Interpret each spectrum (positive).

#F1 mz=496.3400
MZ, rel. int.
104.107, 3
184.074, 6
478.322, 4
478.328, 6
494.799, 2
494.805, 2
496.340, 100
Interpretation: Tentative composition C24H51NO7P+. tR 2.9 min.

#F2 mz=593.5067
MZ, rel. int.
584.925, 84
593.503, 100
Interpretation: Likely inorganic or metal-containing ion. A better scan would help confirm this. tR 5.4 min.

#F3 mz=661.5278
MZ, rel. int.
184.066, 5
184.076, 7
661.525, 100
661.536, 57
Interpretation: Tentatively the lipid SM 31:1;O2 (C36H73N2O6P, [M+H]+). tR 6.8 min.
Annotated peaks: m/z 661.536 C36H74N2O6P+ precursor | m/z 661.525 C36H74N2O6P+ precursor | m/z 184.076 C12H10NO+

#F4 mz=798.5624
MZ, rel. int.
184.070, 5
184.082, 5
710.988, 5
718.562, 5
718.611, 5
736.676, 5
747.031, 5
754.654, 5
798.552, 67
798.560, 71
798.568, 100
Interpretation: Tentative composition C44H81NO9P+. tR 7.5 min.

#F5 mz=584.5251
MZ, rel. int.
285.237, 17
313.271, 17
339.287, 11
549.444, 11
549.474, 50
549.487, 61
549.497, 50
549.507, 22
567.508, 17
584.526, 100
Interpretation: Tentative composition C35H70NO5+. A better scan would help confirm this. tR 12.3 min.

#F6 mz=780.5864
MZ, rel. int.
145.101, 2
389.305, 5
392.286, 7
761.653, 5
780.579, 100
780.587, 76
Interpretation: Tentative composition C45H83NO7P+. Class: Glycerophospholipids. tR 13.6 min.
Annotated peaks: m/z 780.587 C45H83NO7P+ precursor | m/z 389.305 C25H41O3+ | m/z 145.101 C11H13+

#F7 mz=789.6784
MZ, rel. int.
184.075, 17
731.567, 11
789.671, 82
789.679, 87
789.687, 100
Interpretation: Ion C45H94N2O6P+, likely [M+H]+ of C45H93N2O6P; structure open. tR 13.9 min.
Annotated peaks: m/z 789.687 C45H94N2O6P+ precursor | m/z 789.679 C45H94N2O6P+ precursor | m/z 184.075 C12H10NO+

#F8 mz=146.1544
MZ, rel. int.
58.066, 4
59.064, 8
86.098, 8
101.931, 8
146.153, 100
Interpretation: Tentative composition C8H20NO+. tR 19.4 min.

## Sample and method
Sample origin: Homo sapiens
Preparation in this study: Plasma lipid extraction; UPLC (ACQUITY H-Class) coupled to TripleTOF 5600 mass spectrometer.
Material: plasma
Data set: Comparable plasma lipid changes in patients with high-grade cervical intraepithelial neoplasia and patients with cervical cancer
MassIVE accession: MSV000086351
